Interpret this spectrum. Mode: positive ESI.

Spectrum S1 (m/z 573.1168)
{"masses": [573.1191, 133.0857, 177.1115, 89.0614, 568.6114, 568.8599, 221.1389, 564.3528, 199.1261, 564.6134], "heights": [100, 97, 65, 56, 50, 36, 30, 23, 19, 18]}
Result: Unknown. Retention 0.3 min.

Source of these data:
Study organism: Homo sapiens/Rattus norvegicus
Method: QTOF positive mode
Study: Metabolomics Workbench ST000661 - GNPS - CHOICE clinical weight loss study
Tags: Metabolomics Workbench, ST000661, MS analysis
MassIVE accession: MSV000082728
